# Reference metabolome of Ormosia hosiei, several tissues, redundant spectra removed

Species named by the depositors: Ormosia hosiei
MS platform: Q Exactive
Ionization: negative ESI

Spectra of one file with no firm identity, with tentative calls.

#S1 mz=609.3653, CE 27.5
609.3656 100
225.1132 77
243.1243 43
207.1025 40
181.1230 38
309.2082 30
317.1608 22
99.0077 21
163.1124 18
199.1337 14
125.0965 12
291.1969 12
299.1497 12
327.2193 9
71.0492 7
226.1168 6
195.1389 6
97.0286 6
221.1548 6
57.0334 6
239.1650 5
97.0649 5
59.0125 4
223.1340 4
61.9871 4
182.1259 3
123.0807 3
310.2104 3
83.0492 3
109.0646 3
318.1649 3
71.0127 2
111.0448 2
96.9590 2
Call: Formula candidates: C34H49N4O6- 0.13. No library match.

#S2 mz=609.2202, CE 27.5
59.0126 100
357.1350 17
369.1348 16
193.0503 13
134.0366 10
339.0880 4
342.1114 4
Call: Formula candidates: C30H33N4O10- 0.08. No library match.

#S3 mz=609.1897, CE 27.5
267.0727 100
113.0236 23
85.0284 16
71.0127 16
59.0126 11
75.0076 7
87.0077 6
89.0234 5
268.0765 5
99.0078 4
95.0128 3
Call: Formula candidates: C22H33N4O16- 0.19. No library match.

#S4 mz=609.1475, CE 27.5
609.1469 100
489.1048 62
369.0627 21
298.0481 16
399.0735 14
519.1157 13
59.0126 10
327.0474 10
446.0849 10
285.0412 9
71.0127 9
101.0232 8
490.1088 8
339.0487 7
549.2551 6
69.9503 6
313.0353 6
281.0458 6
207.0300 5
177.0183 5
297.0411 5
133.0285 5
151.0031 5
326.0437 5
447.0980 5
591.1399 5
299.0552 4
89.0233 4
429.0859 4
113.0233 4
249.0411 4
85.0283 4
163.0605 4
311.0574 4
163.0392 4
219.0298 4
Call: Tentatively Luteolin 6-C-glucoside 8-C-arabinoside, O=c1cc(-c2ccc(O)c(O)c2)oc2c(C3OC(CO)C(O)C(O)C3O)c(O)c(C3OC(CO)C(O)C(O)C3O)c(O)c12 or a related isomer (C27H30O16, [M-H]-). (p = 0.50).
Fragment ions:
609.1469: C27H29O16- precursor
519.1157: C24H23O13- loss of C3H6O3
489.1048: C23H21O12-
446.0849: C21H18O11-•
399.0735: C20H15O9-
369.0627: C19H13O8-
313.0353: C16H9O7-
311.0574: C17H11O6-
299.0552: C16H11O6-
298.0481: C16H10O6-•
297.0411: C16H9O6-
285.0412: C15H9O6-
281.0458: C16H9O5-
249.0411: C12H9O6-
219.0298: C11H7O5-
207.0300: C10H7O5-
163.0605: C6H11O5-

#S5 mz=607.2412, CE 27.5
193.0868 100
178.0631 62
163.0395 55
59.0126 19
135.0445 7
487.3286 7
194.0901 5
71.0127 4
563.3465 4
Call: Best ion formula, uncertain: C30H39O13-. (p = 0.79).
Fragment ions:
193.0868: C11H13O3-
178.0631: C10H10O3-•
163.0395: C9H7O3-
135.0445: C8H7O2-

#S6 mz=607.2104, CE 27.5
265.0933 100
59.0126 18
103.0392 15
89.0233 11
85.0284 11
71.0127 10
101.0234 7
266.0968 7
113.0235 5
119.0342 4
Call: Formula candidates: C23H35N4O15- 0.21. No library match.

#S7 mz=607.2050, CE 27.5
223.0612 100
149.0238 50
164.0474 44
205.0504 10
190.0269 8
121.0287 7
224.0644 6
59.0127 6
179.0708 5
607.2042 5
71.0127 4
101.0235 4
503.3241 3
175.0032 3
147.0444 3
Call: Best ion formula, uncertain: C29H35O14-. (p = 0.51).
Fragment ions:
607.2042: C29H35O14- precursor
223.0612: C11H11O5-
205.0504: C11H9O4-
179.0708: C10H11O3-
164.0474: C9H8O3-•
149.0238: C8H5O3-
121.0287: C7H5O2-

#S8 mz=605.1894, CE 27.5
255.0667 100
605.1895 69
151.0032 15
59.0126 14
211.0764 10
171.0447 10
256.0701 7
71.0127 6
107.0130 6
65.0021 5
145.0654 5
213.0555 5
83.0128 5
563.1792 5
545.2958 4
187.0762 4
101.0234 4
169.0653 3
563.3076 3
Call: Best ion formula, uncertain: C29H33O14-. (p = 0.56).
Possible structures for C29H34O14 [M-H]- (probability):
CC(=O)OCC1OC(Oc2cc(O)c3c(c2)OC(c2ccccc2)CC3=O)C(OC2OC(C)C(O)C(O)C2O)C(O)C1O 0.05
CC(=O)OC1C(C)OC(OCC2OC(Oc3cc(O)c4c(c3)OC(c3ccccc3)CC4=O)C(O)C(O)C2O)C(O)C1O 0.04
Pinocembrin 7-O-neohesperidoside 2'''-O-acetate, CC(=O)OC1C(OC2C(Oc3cc(O)c4c(c3)OC(c3ccccc3)CC4=O)OC(CO)C(O)C2O)OC(C)C(O)C1O 0.04
CC(=O)OC1C(C)OC(OC2C(Oc3cc(O)c4c(c3)OC(c3ccccc3)CC4=O)OC(CO)C(O)C2O)C(O)C1O 0.04
other 0.83
Fragment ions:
605.1895: C29H33O14- precursor
563.1792: C27H31O13- loss of C2H2O
255.0667: C15H11O4-
213.0555: C13H9O3-
211.0764: C14H11O2-
187.0762: C12H11O2-
171.0447: C11H7O2-
145.0654: C10H9O-

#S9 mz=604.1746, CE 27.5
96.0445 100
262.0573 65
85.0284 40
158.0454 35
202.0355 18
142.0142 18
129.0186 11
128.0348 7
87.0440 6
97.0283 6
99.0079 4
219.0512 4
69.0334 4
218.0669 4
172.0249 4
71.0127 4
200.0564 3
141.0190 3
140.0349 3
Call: Likely formula C21H35NO19 ([M-H]-, ion C21H34NO19-). (p = 0.95).
Fragment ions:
262.0573: C9H12NO8-
219.0512: C8H11O7-
202.0355: C7H8NO6-
158.0454: C6H8NO4-
142.0142: C5H4NO4-
129.0186: C5H5O4-
128.0348: C5H6NO3-
99.0079: C4H3O3-

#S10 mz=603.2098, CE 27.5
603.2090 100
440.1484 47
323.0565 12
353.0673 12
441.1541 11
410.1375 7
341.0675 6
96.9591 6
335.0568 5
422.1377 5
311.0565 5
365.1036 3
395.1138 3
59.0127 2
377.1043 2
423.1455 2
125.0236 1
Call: Formula candidates: C31H31N4O9- 0.10. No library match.

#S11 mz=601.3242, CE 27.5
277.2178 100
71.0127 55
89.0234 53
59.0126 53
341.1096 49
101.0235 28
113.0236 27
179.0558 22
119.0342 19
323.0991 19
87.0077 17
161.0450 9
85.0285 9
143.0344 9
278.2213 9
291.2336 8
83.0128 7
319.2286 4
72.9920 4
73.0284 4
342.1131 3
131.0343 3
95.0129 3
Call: Neutral losses: C12H20O10 to 277.2178. Formula candidates: C31H45N4O8- 0.12. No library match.

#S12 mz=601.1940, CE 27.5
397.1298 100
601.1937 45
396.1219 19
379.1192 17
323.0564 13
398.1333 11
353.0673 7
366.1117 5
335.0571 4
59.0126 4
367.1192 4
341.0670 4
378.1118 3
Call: Formula candidates: C31H29N4O9- 0.10. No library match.

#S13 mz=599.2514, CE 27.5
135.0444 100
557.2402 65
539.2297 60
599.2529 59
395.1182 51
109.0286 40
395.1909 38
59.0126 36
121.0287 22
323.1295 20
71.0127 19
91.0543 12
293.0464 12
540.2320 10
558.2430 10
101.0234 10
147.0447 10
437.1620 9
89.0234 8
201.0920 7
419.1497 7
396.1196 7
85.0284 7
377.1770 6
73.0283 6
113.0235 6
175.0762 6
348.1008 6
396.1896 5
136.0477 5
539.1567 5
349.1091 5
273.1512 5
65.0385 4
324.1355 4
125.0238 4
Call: Neutral losses: C2H2O to 557.2402, C2H4O2 to 539.2297. Formula: undetermined. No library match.

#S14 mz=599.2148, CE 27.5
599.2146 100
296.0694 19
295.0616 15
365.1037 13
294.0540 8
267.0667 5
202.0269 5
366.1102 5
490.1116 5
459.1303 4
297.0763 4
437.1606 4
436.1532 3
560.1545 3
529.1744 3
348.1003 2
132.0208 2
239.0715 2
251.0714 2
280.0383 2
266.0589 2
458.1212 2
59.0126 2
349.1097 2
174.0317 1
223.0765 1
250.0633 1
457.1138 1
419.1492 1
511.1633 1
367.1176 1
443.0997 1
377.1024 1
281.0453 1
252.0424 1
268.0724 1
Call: Formula candidates: C31H35O12- 0.77; C32H31N4O8- 0.11. If right, neutral C31H36O12, [M-H]-. Assuming C31H35O12-: fragments: 511.1633 C27H27O10-, 459.1303 C23H23O10-, 457.1138 C23H21O10-, 443.0997 C22H19O10-, 437.1606 C25H25O7-, 419.1492 C25H23O6-, 377.1024 C22H17O6-, 367.1176 C21H19O6-, 365.1037 C21H17O6-, 349.1097 C21H17O5-, 297.0763 C17H13O5-, 295.0616 C17H11O5-, 281.0453 C16H9O5-, 267.0667 C16H11O4-, 251.0714 C16H11O3-, 239.0715 C15H11O3-, 223.0765 C15H11O2-. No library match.

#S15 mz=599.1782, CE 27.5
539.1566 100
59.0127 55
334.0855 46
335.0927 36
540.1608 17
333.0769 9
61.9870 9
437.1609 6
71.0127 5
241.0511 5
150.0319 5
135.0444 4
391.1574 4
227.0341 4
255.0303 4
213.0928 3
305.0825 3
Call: Neutral losses: C2H4O2 to 539.1566. Formula candidates: C31H27N4O9- 0.08. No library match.

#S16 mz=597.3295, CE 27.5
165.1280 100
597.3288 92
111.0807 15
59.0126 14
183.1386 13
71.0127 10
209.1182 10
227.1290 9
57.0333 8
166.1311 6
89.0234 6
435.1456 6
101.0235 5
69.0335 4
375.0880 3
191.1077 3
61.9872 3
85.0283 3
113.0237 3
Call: Formula candidates: C32H45N4O7- 0.12. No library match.
